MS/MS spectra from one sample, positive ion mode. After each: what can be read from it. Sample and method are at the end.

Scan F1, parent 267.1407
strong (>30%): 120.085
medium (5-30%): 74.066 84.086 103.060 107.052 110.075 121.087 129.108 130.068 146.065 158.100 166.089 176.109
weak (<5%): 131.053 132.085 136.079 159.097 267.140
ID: Ion formula probably C18H19O2+. The call may need more than this one scan. Much of the strong signal is not assigned to this ion. It comes off at 2.5 min.

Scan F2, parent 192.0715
strong (>30%): 128.053 [C6H10NS+ (loss of CH2O2 + H2O)] 146.064 [C6H12NOS+ (loss of CH2O2)]
medium (5-30%): 118.069 [C5H12NS+ (loss of C2H2O3)] 132.048 [C5H10NOS+ (loss of C2H4O2)] 147.067
weak (<5%): 129.053
ID: Ion formula probably C7H14NO3S+. A better scan would help confirm this. It comes off at 3.2 min.
Structure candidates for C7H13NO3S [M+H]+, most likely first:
N-acetyl-dl-methionine, CSCCC(NC(C)=O)C(=O)O: 0.33
CC(=O)CNC(CCS)C(=O)O: 0.03
something else: 0.64

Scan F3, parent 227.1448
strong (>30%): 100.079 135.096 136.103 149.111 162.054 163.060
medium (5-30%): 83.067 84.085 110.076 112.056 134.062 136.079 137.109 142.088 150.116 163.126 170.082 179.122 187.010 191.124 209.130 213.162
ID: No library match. Formula: undetermined. Losses from the precursor: 2 H2O to 191.124. It comes off at 0.6 min.

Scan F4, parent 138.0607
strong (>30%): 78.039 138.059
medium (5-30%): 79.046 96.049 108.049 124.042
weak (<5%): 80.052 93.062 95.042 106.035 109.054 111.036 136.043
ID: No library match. Formula: undetermined. Losses from the precursor: C2H2O to 96.049, C2H4O2 to 78.039. It comes off at 2.6 min.

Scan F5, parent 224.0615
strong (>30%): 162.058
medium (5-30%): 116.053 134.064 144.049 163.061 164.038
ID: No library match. Tentative formulas, best first: C7H14NO5S+ (score 0.15, explains 79%). It comes off at 0.9 min.

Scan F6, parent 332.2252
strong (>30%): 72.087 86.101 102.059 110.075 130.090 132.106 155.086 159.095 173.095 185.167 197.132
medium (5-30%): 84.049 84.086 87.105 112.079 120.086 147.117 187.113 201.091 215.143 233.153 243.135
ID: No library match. Formula: undetermined. It comes off at 2.7 min.

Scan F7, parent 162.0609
strong (>30%): 89.043 [C4H9S+ (loss of C2H3NO2)] 116.053 [C5H10NS+ (loss of CH2O2)] 134.063 [C5H12NOS+ (loss of CO)] 144.048 [C6H10NOS+ (loss of H2O)] 162.058 [precursor]
medium (5-30%): 106.068 [C4H12NS+ (loss of C2O2)] 107.053 [C4H11OS+ (loss of C2HNO)] 117.059 133.055 145.052
weak (<5%): 105.048
ID: Likely formula C6H11NO2S ([M+H]+, ion C6H12NO2S+). It comes off at 2.9 min.

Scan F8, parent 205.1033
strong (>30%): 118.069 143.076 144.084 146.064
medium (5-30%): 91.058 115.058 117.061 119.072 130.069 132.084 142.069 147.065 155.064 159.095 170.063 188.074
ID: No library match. Tentative formulas, best first: C8H17N2O2S+ (score 0.52, explains 86%). Top candidate: [M+H]+ of C8H16N2O2S. Assuming C8H17N2O2S+: fragment formulas: 188.074 C8H14NO2S+, 170.063 C8H12NOS+, 159.095 C7H15N2S+, 155.064 C7H11N2S+, 146.064 C6H12NOS+, 144.084 C7H14NS+, 142.069 C7H12NS+, 132.084 C6H14NS+, 130.069 C6H12NS+, 118.069 C5H12NS+, 115.058 C6H11S+, 91.058 C4H11S+. It comes off at 2.4 min.

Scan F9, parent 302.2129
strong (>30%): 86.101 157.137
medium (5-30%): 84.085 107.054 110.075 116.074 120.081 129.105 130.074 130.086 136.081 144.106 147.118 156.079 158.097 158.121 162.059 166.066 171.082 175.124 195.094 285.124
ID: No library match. Formula: undetermined. It comes off at 3.0 min.

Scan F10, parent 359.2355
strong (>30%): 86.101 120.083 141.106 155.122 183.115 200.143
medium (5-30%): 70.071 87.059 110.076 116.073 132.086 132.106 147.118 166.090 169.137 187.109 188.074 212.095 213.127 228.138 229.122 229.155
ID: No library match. Formula: undetermined. It comes off at 3.4 min.

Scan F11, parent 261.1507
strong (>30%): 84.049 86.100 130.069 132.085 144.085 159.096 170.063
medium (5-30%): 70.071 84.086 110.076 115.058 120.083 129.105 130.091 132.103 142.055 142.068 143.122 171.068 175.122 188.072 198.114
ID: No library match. Formula: undetermined. It comes off at 2.7 min.

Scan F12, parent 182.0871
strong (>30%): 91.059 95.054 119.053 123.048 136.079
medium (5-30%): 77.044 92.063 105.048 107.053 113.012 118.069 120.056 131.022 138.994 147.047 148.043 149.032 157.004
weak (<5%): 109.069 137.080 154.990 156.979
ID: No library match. Tentative formulas, best first: C6H16NO3S+ (score 0.44, explains 59%). It comes off at 0.4 min.

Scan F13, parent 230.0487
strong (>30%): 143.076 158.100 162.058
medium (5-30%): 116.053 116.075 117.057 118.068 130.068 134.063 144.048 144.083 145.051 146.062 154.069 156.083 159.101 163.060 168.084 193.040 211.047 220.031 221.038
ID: Ion formula probably C7H13NNaO4S+. Another ion of the same compound would help confirm this. It comes off at 2.9 min.

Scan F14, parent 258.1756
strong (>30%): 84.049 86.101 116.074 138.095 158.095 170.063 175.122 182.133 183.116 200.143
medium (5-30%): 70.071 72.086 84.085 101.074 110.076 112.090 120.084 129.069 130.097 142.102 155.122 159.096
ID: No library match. Formula: undetermined. It comes off at 2.7 min.

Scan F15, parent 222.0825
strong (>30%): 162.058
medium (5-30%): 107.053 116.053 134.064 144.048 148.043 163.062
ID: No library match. Tentative formulas, best first: C8H16NO4S+ (score 0.40, explains 88%). It comes off at 3.5 min.

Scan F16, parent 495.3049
strong (>30%): 495.298 [precursor]
medium (5-30%): 112.116 155.121 225.094 [C15H13O2+] 421.213 [C25H29N2O4+ (loss of C3H10N2)] 452.256 [C26H34N3O4+ (loss of C2H5N)] 466.271 [C27H36N3O4+ (loss of CH3N)] 467.274 478.272 [C28H36N3O4+ (loss of NH3)]
weak (<5%): 84.085 100.080 129.142 171.152 213.094 [C14H13O2+] 229.205 [C11H25N4O+] 253.088 [C16H13O3+] 271.098 324.161 [C20H22NO3+ (loss of C8H17N3O)] 350.177 [C22H24NO3+ (loss of C6H15N3O)] 422.216 453.260 479.276
ID: Likely formula C28H38N4O4 ([M+H]+, ion C28H39N4O4+). It comes off at 3.3 min.
Structure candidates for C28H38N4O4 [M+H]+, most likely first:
O=C1CC2NCCCNCCCCN(CCCN1)C(=O)CCc1ccc(O)c(c1)Oc1ccc2cc1 (in silico): 0.17
something else: 0.83

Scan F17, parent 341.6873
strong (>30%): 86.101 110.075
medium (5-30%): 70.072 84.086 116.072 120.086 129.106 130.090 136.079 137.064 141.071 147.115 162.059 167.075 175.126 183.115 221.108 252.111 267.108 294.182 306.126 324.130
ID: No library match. Formula: undetermined. It comes off at 3.0 min.

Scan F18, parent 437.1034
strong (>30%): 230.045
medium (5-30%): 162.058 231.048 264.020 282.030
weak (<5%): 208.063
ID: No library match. Tentative formulas, best first: C19H21N2O8S+ (score 0.13, explains 97%). It comes off at 2.9 min.

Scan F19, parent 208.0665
strong (>30%): 162.058 [C6H12NO2S+ (loss of CH2O2)]
medium (5-30%): 116.053 [C5H10NS+ (loss of C2H4O4)] 134.064 [C5H12NOS+ (loss of C2H2O3)] 144.048 [C6H10NOS+ (loss of CH2O2 + H2O)] 148.043 [C5H10NO2S+ (loss of C2H4O2)] 163.062
ID: Likely formula C7H13NO4S ([M+H]+, ion C7H14NO4S+). Likely class: Carboxylic acids and derivatives. It comes off at 2.8 min.

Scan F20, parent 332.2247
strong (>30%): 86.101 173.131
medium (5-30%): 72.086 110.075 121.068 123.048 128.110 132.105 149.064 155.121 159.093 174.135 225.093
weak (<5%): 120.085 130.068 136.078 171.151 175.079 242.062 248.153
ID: Ion formula probably C20H30NO3+. The call may need more than this one scan. It comes off at 3.4 min.

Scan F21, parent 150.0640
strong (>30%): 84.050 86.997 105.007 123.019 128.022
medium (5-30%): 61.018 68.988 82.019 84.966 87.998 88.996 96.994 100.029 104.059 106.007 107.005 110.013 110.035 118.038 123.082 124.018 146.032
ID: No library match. Formula: undetermined. Losses from the precursor: CH4O to 118.038, CH2O2 to 104.059. It comes off at 0.4 min.

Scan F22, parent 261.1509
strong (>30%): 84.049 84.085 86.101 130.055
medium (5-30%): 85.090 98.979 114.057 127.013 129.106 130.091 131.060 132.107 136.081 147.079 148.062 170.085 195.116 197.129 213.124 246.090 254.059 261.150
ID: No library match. Formula: undetermined. Losses from the precursor: C5H7NO3 to 132.107. It comes off at 0.7 min.

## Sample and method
Organism: Mus musculus
MS platform: impact
Latitude and longitude as deposited: 32.84 N, 117.26 W
Treatment: uninfected control
Infection phase: post
Method: LC-MS C18 positive ESI, maXis Impact
Extract: 50% methanol
Material: feces
Health: healthy
Time: day 35 post-infection
